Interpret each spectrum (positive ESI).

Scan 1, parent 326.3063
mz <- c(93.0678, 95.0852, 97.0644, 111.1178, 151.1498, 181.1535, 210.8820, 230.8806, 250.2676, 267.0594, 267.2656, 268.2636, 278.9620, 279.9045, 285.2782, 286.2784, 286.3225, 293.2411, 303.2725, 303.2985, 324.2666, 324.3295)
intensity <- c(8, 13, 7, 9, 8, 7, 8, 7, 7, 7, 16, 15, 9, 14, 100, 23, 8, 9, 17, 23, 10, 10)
Tentative composition C20H40NO2+. Retention time: 9.0 min.

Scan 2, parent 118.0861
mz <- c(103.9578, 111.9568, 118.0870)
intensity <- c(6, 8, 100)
Tentative composition C5H12NO2+. A better scan would help confirm this. Retention time: 9.1 min.

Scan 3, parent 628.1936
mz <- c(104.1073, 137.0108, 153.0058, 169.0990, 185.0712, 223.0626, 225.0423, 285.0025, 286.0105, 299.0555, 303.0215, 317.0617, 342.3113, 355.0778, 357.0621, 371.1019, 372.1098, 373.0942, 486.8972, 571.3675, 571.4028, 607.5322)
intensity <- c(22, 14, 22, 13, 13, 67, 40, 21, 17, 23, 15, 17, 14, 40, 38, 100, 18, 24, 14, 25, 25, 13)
Reads as siloxane background ion. A better scan would help confirm this. Retention time: 9.2 min.

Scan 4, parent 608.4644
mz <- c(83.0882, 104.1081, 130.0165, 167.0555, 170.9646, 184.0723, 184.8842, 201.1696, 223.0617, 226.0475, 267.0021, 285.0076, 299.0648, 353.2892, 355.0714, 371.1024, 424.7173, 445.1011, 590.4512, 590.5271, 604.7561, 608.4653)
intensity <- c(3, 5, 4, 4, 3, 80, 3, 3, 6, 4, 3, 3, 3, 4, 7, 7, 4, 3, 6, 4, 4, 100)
Tentatively the lipid LPC 24:0 (C32H66NO7P, [M+H]+). Retention time: 9.2 min.

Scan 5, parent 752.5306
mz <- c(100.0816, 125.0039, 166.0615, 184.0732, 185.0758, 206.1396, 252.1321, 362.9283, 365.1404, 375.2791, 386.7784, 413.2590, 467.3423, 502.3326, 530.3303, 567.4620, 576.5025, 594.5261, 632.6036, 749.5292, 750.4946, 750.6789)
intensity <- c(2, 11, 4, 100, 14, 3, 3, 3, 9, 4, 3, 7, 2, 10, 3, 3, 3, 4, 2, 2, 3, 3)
Tentative composition C41H80KNO6P+. Another ion of the same compound would help confirm this. Retention time: 9.7 min.

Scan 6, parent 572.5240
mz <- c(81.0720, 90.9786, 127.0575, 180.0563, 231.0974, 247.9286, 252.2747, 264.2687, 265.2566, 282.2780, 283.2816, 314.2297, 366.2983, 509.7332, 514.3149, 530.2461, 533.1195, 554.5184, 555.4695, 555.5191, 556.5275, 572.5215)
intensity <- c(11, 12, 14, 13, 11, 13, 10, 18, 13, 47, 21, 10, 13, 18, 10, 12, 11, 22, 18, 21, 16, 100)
Composition C34H70NO5+; not identified further. Retention time: 9.7 min.

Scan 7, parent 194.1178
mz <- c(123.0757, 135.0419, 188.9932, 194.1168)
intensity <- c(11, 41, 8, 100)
Composition C11H16NO2+; not identified further. A better scan would help confirm this. Retention time: 9.8 min.

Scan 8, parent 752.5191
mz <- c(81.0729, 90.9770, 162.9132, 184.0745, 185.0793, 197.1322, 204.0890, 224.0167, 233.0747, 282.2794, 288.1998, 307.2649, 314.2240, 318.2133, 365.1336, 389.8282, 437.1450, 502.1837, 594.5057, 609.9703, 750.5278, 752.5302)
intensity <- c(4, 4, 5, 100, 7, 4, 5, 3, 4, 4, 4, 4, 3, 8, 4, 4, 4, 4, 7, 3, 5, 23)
C42H75NO8P+; most likely C42H74NO8P as [M+H]+. No structure assigned. Likely class: Glycerophospholipids. Retention time: 9.8 min.

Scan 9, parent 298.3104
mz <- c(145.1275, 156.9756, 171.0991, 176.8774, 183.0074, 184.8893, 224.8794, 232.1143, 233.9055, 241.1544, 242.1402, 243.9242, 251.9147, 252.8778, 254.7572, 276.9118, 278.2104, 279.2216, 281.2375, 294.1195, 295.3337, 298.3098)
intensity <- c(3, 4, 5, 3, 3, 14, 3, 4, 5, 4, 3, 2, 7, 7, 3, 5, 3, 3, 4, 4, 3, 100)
Tentative composition C19H40NO+. Retention time: 9.8 min.

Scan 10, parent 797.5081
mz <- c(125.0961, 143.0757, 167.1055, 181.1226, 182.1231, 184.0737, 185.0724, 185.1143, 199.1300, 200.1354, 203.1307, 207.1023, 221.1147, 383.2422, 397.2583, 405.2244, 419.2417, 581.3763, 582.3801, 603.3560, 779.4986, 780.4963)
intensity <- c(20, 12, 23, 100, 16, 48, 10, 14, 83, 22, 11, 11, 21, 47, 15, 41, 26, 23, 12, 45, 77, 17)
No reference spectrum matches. Formula: undetermined. Mass differences fit H2O to 779.4986. Small ions: 125.0961 C8H13O+. Retention time: 9.9 min.

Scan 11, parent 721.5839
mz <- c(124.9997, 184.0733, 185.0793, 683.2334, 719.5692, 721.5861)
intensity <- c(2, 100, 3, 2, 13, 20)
C39H82N2O7P+; most likely C39H81N2O7P as [M+H]+. No structure assigned. Retention time: 9.9 min.

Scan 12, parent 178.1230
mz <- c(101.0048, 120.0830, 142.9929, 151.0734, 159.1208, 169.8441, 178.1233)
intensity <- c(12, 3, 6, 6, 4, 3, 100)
Composition C11H16NO+; not identified further. A better scan would help confirm this. Retention time: 10.0 min.

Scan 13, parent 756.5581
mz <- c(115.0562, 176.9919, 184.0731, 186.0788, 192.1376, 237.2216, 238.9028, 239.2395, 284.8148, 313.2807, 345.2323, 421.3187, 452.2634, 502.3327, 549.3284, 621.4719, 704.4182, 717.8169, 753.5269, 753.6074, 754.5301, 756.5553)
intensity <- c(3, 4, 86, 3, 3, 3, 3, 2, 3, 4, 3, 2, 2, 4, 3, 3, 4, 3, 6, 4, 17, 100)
C42H79NO8P+; most likely C42H78NO8P as [M+H]+. No structure assigned. Likely class: Glycerophospholipids. A better scan would help confirm this. Retention time: 10.1 min.

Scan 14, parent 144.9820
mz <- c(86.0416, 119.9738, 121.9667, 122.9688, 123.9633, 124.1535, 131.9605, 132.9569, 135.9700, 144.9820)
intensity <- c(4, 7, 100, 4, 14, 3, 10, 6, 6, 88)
Reads as inorganic or metal-containing ion. Retention time: 10.2 min.

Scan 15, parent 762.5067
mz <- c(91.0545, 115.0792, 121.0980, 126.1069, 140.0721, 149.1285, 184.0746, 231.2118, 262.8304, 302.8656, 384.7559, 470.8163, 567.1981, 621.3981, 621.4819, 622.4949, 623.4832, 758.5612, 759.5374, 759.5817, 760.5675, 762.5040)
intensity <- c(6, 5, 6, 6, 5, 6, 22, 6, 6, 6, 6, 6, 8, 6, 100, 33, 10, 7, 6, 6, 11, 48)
Composition C43H73NO8P+; not identified further. Retention time: 10.2 min.

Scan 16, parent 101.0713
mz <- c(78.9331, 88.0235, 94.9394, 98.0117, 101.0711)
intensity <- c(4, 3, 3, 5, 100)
Tentative composition C4H9N2O+. Retention time: 10.2 min.

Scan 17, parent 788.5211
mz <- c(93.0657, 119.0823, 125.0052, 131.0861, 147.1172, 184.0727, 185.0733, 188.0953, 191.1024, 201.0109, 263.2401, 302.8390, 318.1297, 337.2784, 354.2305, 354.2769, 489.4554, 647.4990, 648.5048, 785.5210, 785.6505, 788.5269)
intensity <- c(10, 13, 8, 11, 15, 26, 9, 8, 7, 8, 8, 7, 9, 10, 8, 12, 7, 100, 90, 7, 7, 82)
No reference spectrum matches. Formula: undetermined. Mass differences fit C2H8NO4P to 647.4990. Small ions: 147.1172 C11H15+, 131.0861 C10H11+. Retention time: 10.3 min.

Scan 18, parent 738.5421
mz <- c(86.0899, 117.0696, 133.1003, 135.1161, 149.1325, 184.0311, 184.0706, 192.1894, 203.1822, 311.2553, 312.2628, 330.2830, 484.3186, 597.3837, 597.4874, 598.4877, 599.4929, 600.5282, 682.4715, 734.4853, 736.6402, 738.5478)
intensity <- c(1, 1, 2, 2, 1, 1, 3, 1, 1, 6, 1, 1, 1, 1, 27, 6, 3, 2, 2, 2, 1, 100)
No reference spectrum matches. Tentative formulas, best first: C40H78NNaO7P+, score 0.08. Small ions: 149.1325 C11H17+, 135.1161 C10H15+, 133.1003 C10H13+. Retention time: 10.4 min.

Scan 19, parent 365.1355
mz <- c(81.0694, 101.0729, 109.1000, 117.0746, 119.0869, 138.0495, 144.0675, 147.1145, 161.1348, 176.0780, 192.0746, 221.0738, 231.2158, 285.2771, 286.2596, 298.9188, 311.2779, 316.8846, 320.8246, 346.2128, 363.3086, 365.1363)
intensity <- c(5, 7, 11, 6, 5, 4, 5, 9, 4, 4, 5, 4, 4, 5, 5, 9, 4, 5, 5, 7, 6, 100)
Tentative composition C20H22NaO5+. Retention time: 10.6 min.

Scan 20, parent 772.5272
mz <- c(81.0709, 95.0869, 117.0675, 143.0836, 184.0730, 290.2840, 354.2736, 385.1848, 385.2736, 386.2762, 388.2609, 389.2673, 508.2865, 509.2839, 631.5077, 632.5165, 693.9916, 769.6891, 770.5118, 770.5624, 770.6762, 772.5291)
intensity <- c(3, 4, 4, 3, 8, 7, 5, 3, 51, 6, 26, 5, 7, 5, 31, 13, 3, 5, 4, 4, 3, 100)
Composition C45H75NO7P+; not identified further. Likely class: Glycerophospholipids. A better scan would help confirm this. Retention time: 10.7 min.

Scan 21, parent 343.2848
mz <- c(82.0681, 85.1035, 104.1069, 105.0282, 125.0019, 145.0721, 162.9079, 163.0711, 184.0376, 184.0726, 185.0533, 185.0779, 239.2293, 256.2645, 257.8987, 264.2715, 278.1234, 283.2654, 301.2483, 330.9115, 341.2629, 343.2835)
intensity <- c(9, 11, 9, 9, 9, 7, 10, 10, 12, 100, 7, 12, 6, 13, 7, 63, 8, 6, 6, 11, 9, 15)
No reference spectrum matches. Formula: undetermined. Small ions: 104.1069 C5H14NO+. Retention time: 10.7 min.

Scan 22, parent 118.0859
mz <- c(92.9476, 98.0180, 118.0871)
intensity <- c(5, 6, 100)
Composition C5H12NO2+; not identified further. Retention time: 10.7 min.

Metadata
Sample origin: Mus musculus
Mass spectrometer: Bruker impact HD (Q-TOF)
Time: embryonic day 15.5
Dataset: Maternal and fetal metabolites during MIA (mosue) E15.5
